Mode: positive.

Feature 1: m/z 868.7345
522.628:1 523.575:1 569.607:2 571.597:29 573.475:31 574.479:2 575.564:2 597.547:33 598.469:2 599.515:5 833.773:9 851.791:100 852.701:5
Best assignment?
Best ion formula, uncertain: C55H98NO6+. This scan alone may not settle the call. Some main peaks are unassigned, so the spectrum may be mixed. RT 26.4 min.

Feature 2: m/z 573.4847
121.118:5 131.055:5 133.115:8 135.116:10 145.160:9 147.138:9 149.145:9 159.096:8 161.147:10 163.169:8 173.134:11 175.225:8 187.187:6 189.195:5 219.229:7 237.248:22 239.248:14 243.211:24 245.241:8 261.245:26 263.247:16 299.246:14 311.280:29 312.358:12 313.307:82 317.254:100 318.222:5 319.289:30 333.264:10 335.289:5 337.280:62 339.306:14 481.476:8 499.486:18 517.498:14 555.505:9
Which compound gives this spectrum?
Best ion formula, uncertain: C37H65O4+. RT 27.0 min.

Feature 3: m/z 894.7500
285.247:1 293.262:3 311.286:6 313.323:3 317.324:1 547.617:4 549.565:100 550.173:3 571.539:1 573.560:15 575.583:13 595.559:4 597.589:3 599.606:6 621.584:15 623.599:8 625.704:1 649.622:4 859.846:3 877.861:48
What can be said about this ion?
Best ion formula, uncertain: C57H100NO6+. This scan alone may not settle the call. RT 26.9 min.

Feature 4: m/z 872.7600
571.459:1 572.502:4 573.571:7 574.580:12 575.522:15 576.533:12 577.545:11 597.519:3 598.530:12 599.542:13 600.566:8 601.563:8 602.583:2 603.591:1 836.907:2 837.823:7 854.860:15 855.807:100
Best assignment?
The ion is C55H100NO6+. The selected precursor is its M+2 isotope peak. RT 26.9 min.

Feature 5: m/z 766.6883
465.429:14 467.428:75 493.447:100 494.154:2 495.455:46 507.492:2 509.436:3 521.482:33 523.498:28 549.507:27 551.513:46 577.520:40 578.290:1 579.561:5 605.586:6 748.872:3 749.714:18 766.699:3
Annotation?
Best ion formula, uncertain: C47H92NO6+. RT 26.8 min.

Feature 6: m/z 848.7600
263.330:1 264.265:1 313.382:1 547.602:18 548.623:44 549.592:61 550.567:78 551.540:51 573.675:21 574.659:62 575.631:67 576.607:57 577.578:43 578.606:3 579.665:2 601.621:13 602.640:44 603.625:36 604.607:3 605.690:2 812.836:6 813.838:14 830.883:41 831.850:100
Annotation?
Best ion formula, uncertain: C53H100NO6+. The selected precursor is its M+2 isotope peak. RT 27.2 min.

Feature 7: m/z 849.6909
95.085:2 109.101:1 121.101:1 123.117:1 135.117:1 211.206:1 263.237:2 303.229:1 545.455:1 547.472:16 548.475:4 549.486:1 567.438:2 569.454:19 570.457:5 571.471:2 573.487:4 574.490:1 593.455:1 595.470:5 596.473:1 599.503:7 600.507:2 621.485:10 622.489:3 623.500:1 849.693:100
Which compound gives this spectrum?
Best ion formula, uncertain: C53H94NaO6+. RT 26.8 min.
Fragment ions: 849.693: precursor; 621.485: C39H66NaO4+; 599.503: C39H67O4+; 593.455: C37H62NaO4+; 573.487: C37H65O4+; 547.472: C35H63O4+; 545.455: C35H61O4+; 303.229: C18H32NaO2+; 263.237: C18H31O+; 135.117: C10H15+; 123.117: C9H15+; 121.101: C9H13+; 109.101: C8H13+; 95.085: C7H11+

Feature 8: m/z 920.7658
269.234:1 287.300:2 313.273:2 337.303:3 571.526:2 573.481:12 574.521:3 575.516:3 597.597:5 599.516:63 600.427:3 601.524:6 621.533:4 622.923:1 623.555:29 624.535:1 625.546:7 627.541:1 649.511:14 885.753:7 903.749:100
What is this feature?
The ion is C59H102NO6+. This scan alone may not settle the call. RT 26.7 min.

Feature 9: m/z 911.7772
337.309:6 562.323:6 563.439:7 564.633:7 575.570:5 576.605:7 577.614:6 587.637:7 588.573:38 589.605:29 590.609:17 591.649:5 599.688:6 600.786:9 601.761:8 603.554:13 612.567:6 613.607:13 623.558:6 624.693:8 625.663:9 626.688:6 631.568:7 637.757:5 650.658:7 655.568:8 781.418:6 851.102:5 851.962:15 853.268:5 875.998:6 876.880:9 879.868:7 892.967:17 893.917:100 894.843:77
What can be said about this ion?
The ion is C57H103N2O6+. This ion alone may not settle the call. RT 26.9 min.

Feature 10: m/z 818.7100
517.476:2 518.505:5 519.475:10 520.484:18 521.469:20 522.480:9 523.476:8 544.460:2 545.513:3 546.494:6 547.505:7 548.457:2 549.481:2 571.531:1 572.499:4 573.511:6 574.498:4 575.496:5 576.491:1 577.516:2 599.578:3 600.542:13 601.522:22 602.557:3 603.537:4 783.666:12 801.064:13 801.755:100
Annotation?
Best ion formula, uncertain: C51H94NO6+. The selected precursor is its M+2 isotope peak. RT 26.3 min.

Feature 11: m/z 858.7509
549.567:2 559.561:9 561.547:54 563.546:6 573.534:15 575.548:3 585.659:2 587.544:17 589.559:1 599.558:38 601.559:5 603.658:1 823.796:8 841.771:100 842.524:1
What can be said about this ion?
Best ion formula, uncertain: C54H100NO6+. RT 27.0 min.

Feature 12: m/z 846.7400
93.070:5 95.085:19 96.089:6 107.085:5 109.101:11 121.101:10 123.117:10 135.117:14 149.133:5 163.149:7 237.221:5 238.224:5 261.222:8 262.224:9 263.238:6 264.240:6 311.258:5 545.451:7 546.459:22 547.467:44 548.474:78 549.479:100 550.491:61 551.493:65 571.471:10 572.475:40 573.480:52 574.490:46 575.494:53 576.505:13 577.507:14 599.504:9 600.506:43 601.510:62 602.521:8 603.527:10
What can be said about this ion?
Best ion formula, uncertain: C53H98NO6+. The selected precursor is its M+2 isotope peak. RT 26.9 min.

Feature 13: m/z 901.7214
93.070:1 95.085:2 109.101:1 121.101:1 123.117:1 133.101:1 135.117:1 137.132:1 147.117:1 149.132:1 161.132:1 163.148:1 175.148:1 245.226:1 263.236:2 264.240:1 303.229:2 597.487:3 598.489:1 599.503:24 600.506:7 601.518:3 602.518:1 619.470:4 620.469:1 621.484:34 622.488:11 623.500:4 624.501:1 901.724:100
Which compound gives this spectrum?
Best ion formula, uncertain: C57H98NaO6+. RT 26.9 min.
Fragment ions: 901.724: precursor; 599.503: C39H67O4+; 597.487: C39H65O4+; 303.229: C18H32NaO2+; 263.236: C18H31O+; 109.101: C8H13+; 95.085: C7H11+

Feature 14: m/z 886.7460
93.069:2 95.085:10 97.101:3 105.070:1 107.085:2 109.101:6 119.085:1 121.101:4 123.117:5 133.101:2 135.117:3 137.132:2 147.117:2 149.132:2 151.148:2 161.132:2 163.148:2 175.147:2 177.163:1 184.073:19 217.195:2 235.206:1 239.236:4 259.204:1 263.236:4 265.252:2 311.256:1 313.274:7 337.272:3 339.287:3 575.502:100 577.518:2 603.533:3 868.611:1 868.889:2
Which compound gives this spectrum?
Ion C55H100NO7+, likely [M+NH4]+ of C55H96O7; structure open. Class: Glycerolipids. RT 26.4 min.
Fragment ions: 575.502: C37H67O4+; 313.274: C19H37O3+; 184.073: C9H12O4+•; 123.117: C9H15+; 109.101: C8H13+; 95.085: C7H11+

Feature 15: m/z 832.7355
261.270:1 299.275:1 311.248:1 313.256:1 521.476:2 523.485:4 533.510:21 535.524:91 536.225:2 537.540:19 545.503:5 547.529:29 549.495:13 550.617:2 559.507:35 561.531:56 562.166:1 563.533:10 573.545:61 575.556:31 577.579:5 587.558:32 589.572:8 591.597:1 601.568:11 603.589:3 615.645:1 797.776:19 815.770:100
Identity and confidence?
Best ion formula, uncertain: C52H98NO6+. RT 27.1 min.

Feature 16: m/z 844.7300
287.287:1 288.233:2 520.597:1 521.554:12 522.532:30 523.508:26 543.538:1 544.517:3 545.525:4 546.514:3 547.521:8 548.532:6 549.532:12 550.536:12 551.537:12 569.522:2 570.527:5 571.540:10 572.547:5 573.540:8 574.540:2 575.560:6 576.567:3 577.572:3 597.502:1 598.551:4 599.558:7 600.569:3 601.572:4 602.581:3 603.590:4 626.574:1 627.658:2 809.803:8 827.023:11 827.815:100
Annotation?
Best ion formula, uncertain: C53H96NO6+. The selected precursor is its M+2 isotope peak. RT 26.6 min.

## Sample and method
Mass spectrometer: LTQ Velos ETD
Sample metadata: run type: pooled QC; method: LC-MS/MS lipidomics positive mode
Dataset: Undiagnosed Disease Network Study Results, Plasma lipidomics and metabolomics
